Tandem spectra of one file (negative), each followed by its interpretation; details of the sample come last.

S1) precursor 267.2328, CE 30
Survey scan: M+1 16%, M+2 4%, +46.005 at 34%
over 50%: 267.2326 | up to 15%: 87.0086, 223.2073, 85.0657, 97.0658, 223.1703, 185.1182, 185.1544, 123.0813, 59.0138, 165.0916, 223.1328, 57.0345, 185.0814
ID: Ion C17H31O2-, likely [M-H]- of C17H32O2; structure open. RT = 134 s.
Annotated peaks: m/z 267.2326 precursor | m/z 223.2073 C15H27O- loss of C2H4O | m/z 223.1703 C14H23O2- loss of C3H8 | m/z 185.1544 C11H21O2- loss of C6H10 | m/z 123.0813 C8H11O- | m/z 97.0658 C6H9O- | m/z 85.0657 C5H9O- | m/z 59.0138 C2H3O2- | m/z 57.0345 C3H5O-

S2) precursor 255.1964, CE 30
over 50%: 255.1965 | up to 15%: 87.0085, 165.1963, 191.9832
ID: Ion formula probably C15H27O3-. The spectrum may be mixed. RT = 134 s

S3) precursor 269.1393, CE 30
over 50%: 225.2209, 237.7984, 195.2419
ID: Ion formula probably C14H21O5-. This scan alone may not settle the call. The spectrum may be mixed. RT = 134 s

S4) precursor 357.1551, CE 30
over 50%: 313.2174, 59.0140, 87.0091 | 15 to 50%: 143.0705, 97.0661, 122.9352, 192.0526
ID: Ion formula probably C17H25O8-. This scan alone may not settle the call. The spectrum may be mixed. RT = 134 s.
Annotated peaks: m/z 143.0705 C7H11O3- | m/z 97.0661 C6H9O- | m/z 87.0091 C3H3O3- | m/z 59.0140 C2H3O2-

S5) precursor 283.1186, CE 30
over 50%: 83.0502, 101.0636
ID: The ion is C14H19O6-. This scan alone may not settle the call. The spectrum may be mixed. RT = 135 s.
Annotated peaks: m/z 83.0502 C5H7O-

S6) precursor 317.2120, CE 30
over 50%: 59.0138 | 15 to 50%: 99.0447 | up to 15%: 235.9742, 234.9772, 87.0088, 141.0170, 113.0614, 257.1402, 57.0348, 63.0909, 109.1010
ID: Ion formula probably C20H29O3-. The spectrum may be mixed. RT = 135 s.
Annotated peaks: m/z 113.0614 C6H9O2- | m/z 99.0447 C5H7O2- | m/z 87.0088 C3H3O3- | m/z 59.0138 C2H3O2- | m/z 57.0348 C3H5O-

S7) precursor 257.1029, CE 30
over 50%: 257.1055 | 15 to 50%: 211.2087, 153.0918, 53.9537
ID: The ion is C12H17O6-. This scan alone may not settle the call. The spectrum may be mixed. RT = 134 s

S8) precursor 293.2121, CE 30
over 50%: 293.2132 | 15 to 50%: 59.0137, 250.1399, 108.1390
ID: Ion formula probably C18H29O3-. The spectrum may be mixed. RT = 134 s

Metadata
MS platform: Thermo Orbitrap ID-X Tribrid
Run type: pooled QC
Method: negative mode lipidomics, C18
Run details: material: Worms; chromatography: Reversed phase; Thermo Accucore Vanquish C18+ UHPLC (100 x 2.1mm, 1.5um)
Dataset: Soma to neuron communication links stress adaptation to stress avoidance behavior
